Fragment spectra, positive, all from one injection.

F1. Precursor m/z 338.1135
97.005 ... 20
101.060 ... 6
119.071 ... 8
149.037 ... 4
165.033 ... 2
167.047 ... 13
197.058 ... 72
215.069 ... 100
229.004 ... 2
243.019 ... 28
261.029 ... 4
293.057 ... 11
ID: Neutral losses: C2H7N to 293.057. By mass alone: 119.071 C5H11O3+, 101.060 C5H9O2+. Tentative formulas, best first: C14H22NNaO5P+ 0.49. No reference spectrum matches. It comes off at 2.4 min.

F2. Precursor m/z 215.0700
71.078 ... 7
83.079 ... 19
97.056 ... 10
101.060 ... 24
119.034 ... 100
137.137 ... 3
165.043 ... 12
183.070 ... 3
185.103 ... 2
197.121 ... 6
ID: By mass alone: 101.060 C5H9O2+. Tentative formulas, best first: C5H15N2O5S+ 0.22. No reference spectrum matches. It comes off at 2.4 min.

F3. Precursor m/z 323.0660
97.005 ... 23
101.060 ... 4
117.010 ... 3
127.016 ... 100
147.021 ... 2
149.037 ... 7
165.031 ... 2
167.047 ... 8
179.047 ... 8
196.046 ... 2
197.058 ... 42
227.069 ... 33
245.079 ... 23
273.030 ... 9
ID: Best ion formula, uncertain: C8H21O9P2+. It comes off at 2.4 min.
Peaks: 273.030 = C7H15O7P2+ loss of CH6O2; 227.069 = C7H16O6P+ loss of CH5O3P; 197.058 = C6H14O5P+ loss of C2H7O4P; 179.047 = C6H12O4P+ loss of C2H9O5P; 167.047 = C5H12O4P+ loss of C3H9O5P; 149.037 = C5H10O3P+ loss of C3H11O6P; 127.016 = C2H8O4P+ loss of C6H13O5P; 97.005 = CH6O3P+

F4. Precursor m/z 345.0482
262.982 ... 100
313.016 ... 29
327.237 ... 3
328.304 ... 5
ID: Tentative formulas, best first: C12H14N2O8P+ 0.32. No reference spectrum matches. It comes off at 2.5 min.

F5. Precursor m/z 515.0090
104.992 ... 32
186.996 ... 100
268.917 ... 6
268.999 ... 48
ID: Tentative formulas, best first: C10H21NaO18PS+ 0.11. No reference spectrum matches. It comes off at 2.7 min.

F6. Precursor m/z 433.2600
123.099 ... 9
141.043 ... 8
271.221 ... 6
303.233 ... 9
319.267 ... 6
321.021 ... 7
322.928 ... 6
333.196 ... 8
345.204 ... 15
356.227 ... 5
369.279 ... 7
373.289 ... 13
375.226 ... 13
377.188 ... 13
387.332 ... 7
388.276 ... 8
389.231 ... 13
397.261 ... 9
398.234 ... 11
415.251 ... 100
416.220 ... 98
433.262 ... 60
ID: Neutral losses: H2O to 415.251. Tentative formulas, best first: C26H33N4O2+ 0.30. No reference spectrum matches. It comes off at 3.0 min.

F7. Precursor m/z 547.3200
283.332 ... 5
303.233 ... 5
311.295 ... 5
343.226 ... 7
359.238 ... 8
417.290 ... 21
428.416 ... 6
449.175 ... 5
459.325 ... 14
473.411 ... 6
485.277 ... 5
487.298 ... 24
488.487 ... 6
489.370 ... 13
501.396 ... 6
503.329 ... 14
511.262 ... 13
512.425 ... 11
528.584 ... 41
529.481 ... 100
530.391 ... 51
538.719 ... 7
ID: Neutral losses: CO2 to 503.329, C2H4O2 to 487.298. Formula: undetermined. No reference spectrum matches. It comes off at 10.7 min.

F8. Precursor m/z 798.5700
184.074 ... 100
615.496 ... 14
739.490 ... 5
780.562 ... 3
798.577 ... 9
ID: Probably PC 36:4;O, C44H80NO9P, as [M+H]+. It comes off at 14.2 min.
Peaks: 739.490 = C41H72O9P+ loss of C3H9N; 184.074 = C5H15NO4P+

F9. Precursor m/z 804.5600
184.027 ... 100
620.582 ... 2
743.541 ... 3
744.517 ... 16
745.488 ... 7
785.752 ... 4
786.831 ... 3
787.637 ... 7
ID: Best ion formula, uncertain: C46H79NO8P+. It comes off at 16.6 min.

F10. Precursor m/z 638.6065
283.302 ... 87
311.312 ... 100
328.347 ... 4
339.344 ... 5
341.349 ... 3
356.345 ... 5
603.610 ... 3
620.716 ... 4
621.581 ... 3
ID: Best ion formula, uncertain: C40H80NO4+. A better scan would help confirm this. It comes off at 23.6 min.

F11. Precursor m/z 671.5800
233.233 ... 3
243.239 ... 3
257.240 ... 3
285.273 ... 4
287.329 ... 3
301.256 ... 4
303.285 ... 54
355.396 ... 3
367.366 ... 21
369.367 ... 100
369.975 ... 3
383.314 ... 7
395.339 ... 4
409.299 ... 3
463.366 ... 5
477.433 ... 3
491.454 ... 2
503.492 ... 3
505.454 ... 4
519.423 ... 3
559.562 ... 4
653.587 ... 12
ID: Best ion formula, uncertain: C47H75O2+. A better scan would help confirm this. Some main peaks are unassigned, so the spectrum may be mixed. It comes off at 25.4 min.

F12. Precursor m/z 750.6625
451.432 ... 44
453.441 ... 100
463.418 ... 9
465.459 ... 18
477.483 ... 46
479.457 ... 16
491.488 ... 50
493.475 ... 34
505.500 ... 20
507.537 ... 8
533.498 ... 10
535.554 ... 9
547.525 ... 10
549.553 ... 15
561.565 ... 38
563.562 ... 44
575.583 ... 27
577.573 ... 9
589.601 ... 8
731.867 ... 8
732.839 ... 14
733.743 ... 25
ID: The ion is C46H88NO6+. A better scan would help confirm this. It comes off at 25.8 min.

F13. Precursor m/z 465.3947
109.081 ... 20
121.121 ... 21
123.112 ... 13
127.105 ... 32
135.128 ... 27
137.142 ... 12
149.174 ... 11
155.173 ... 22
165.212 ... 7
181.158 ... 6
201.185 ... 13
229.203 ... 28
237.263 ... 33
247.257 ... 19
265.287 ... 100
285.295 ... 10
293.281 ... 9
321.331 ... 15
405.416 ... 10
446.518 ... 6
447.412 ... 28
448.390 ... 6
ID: The ion is C29H53O4+. A better scan would help confirm this. It comes off at 26.1 min.

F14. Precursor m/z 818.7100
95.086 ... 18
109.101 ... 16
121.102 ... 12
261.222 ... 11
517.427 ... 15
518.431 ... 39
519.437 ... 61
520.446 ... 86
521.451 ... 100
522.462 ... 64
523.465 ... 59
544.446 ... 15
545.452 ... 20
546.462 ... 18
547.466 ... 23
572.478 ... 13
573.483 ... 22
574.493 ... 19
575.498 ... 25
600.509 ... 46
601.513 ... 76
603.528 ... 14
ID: By mass alone: 121.102 C9H13+, 109.101 C8H13+, 95.086 C7H11+. Formula: undetermined. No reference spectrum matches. It comes off at 26.2 min.

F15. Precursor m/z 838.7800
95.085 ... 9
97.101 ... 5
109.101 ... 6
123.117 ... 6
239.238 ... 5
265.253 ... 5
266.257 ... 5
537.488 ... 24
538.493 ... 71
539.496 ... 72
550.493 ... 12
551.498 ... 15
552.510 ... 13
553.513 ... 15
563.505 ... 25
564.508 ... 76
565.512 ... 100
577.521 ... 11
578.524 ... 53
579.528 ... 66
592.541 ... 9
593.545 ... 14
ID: By mass alone: 123.117 C9H15+, 109.101 C8H13+, 95.085 C7H11+. Formula: undetermined. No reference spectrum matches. It comes off at 27.9 min.

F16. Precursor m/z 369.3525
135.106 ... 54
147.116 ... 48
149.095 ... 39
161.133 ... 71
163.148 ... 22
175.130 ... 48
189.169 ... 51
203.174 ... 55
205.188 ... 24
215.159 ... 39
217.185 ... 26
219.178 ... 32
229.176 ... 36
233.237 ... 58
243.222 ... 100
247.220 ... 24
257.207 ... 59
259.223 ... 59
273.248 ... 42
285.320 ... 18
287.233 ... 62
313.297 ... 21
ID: Best ion formula, uncertain: C27H45+. A better scan would help confirm this. Some main peaks are unassigned, so the spectrum may be mixed. It comes off at 30.3 min.

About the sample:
Source: Homo sapiens
Mass spectrometer: LTQ Velos ETD
Run details: material: blood plasma; method: LC-MS/MS lipidomics positive mode; clinical group: reference population, no known metabolic disease
Study: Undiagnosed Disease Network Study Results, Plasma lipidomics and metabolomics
